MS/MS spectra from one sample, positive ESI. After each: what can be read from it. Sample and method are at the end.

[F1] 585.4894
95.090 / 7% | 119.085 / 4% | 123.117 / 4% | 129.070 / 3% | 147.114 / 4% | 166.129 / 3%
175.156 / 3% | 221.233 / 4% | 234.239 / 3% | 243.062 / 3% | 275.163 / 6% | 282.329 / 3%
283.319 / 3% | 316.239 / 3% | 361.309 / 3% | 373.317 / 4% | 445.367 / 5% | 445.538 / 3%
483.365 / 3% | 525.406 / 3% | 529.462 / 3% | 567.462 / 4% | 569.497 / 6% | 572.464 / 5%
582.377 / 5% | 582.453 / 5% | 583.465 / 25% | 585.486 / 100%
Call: Ion formula probably C38H65O4+. A better scan would help confirm this. RT 13.3 min.

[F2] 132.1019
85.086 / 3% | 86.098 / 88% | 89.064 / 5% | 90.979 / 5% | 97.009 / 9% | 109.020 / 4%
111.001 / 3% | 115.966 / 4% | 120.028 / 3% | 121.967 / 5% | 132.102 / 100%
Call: Ion formula probably C6H14NO2+. A better scan would help confirm this. RT 13.4 min.

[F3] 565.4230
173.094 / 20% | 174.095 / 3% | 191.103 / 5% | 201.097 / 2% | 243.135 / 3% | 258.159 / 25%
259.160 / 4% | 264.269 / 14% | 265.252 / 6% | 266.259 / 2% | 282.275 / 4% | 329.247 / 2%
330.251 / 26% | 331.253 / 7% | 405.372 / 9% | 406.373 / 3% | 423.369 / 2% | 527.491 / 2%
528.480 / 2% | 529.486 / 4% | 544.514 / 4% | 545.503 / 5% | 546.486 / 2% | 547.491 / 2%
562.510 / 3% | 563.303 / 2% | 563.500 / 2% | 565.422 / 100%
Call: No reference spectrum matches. No confident formula. RT 13.4 min.

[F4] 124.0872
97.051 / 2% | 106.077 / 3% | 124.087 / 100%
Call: Ion formula probably C6H10N3+. A better scan would help confirm this. RT 13.4 min.

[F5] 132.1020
86.097 / 100% [C5H12N+] | 87.104 / 6% | 90.977 / 4% | 92.948 / 4% | 104.099 / 4% | 107.010 / 5%
112.015 / 5% | 120.026 / 10% | 121.963 / 2% | 124.963 / 3% | 132.102 / 93% [C6H14NO2+ precursor]
Call: Likely formula C6H13NO2 ([M+H]+, ion C6H14NO2+). A better scan would help confirm this. RT 13.4 min.
Candidates for C6H13NO2 [M+H]+, with the chance of each: Leucine, CC(C)CC(N)C(=O)O 0.45; Isoleucine, CCC(C)C(N)C(=O)O 0.07; none of these 0.48

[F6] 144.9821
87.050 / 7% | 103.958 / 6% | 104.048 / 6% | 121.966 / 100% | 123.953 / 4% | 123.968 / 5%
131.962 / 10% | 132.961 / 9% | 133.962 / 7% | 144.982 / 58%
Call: Reads as inorganic or metal-containing ion. RT 13.4 min.

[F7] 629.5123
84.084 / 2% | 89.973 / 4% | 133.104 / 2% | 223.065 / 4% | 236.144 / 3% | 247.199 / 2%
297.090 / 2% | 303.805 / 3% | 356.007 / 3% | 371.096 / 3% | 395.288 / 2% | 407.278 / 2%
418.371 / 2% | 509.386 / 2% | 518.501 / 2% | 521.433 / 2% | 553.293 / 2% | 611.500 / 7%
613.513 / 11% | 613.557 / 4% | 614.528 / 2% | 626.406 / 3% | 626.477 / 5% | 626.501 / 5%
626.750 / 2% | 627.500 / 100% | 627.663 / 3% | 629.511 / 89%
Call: Ion formula probably C40H69O5+. A better scan would help confirm this. RT 13.4 min.

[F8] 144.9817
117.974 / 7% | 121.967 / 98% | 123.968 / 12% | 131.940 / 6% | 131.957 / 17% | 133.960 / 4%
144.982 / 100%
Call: Reads as inorganic or metal-containing ion. RT 13.4 min.

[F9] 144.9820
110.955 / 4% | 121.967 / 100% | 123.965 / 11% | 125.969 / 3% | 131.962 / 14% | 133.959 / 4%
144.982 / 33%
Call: Reads as inorganic or metal-containing ion. RT 13.4 min.

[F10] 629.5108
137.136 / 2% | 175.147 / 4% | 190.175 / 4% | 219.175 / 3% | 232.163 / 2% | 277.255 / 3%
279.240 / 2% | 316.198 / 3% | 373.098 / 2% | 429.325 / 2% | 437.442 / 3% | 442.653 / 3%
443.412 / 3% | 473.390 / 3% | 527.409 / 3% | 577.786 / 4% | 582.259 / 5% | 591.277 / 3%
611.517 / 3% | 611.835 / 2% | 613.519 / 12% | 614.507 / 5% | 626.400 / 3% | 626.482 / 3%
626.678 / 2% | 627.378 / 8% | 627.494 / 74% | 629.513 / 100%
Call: Ion formula probably C40H69O5+. A better scan would help confirm this. RT 13.5 min.

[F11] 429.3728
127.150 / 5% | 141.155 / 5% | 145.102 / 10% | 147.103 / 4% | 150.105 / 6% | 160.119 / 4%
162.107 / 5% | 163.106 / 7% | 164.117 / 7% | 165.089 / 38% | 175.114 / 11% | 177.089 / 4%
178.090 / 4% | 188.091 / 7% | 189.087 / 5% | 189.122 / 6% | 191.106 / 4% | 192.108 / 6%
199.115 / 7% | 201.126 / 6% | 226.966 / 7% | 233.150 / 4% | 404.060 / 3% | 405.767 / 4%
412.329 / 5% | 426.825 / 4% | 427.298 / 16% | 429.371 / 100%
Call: Ion formula probably C29H49O2+. RT 13.5 min.

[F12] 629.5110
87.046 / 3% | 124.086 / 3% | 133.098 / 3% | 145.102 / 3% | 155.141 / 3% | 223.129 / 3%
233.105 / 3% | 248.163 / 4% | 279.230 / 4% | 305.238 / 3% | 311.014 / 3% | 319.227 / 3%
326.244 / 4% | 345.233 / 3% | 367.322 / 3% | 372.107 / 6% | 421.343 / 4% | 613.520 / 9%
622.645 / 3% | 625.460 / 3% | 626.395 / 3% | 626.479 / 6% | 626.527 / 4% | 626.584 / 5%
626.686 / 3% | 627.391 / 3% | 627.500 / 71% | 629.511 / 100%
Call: Ion formula probably C40H69O5+. A better scan would help confirm this. RT 13.5 min.

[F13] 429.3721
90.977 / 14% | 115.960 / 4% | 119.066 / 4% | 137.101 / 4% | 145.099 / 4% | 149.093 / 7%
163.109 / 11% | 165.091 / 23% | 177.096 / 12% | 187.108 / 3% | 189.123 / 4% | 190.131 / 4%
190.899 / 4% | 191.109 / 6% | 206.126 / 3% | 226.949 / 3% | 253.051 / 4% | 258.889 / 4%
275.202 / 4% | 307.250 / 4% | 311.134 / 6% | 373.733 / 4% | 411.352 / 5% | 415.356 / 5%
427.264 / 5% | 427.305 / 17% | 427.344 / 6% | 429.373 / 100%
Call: Ion formula probably C29H49O2+. RT 13.5 min.

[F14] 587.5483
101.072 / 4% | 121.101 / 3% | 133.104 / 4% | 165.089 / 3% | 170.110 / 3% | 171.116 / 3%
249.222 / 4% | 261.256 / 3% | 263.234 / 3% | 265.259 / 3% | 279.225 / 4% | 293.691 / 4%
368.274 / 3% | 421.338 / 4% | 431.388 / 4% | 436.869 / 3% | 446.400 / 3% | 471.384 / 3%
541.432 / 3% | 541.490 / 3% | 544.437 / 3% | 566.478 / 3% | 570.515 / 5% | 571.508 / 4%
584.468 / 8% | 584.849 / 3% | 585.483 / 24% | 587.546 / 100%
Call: Ion formula C36H72N2NaO2+; adduct and structure open. This ion alone may not settle the call. RT 13.5 min.

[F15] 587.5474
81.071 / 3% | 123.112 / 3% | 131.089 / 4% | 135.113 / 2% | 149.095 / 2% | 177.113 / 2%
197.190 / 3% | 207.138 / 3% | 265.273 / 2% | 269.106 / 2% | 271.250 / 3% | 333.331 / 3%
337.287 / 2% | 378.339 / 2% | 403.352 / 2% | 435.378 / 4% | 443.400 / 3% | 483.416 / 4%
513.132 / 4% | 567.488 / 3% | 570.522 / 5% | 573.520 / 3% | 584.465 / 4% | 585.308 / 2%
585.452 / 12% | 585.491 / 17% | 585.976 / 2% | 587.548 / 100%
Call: Ion formula probably C36H72N2NaO2+. This ion alone may not settle the call. RT 13.5 min.

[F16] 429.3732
83.091 / 8% | 85.102 / 6% | 121.062 / 4% | 122.067 / 5% | 125.134 / 4% | 136.085 / 5%
137.102 / 6% | 149.098 / 15% | 159.114 / 4% | 163.112 / 14% [C11H15O+] | 164.114 / 11% | 165.091 / 72% [C10H13O2+]
177.089 / 11% | 178.081 / 4% | 186.099 / 4% | 191.107 / 4% [C12H15O2+] | 193.129 / 6% | 205.122 / 13% [C13H17O2+]
206.134 / 4% | 217.120 / 4% [C14H17O2+] | 219.142 / 4% | 220.136 / 5% | 289.208 / 5% | 303.231 / 4% [C20H31O2+]
427.252 / 4% | 427.300 / 23% | 427.370 / 5% | 429.374 / 100%
Call: Ion formula probably C29H49O2+. RT 13.6 min.

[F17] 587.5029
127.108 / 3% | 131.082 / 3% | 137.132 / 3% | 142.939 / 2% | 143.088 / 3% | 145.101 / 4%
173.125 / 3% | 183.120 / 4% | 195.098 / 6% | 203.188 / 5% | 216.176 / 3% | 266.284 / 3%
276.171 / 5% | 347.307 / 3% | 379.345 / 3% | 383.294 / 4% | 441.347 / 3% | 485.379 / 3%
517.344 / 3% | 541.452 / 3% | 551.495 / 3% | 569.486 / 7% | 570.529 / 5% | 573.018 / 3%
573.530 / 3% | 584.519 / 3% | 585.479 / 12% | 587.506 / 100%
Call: Ion formula probably C38H67O4+. A better scan would help confirm this. RT 13.6 min.

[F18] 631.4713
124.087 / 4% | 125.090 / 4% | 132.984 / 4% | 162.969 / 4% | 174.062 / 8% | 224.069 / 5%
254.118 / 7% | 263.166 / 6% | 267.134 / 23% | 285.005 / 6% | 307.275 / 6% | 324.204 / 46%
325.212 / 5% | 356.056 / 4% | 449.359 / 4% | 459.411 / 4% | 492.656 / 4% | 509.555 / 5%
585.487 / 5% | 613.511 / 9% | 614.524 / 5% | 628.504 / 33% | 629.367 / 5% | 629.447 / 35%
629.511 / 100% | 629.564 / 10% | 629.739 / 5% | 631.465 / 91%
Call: Ion formula probably C40H64NaO4+. This ion alone may not settle the call. RT 13.6 min.

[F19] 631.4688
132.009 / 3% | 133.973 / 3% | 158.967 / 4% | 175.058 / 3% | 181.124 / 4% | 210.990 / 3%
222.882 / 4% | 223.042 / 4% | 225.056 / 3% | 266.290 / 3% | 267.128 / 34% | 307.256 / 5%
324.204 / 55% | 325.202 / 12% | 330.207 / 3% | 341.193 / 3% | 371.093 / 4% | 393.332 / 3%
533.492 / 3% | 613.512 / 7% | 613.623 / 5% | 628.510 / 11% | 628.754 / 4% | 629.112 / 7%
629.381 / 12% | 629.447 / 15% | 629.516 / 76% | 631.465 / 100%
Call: Ion formula probably C40H64NaO4+. This ion alone may not settle the call. RT 13.6 min.

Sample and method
Organism or sample type: Mus musculus
Acquired on: maXis
Preparation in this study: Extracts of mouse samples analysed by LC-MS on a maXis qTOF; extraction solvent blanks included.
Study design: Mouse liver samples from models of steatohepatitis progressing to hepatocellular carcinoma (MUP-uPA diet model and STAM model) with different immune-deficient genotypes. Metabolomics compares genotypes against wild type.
Model: STAM
Genotype: Pigr knockout
Data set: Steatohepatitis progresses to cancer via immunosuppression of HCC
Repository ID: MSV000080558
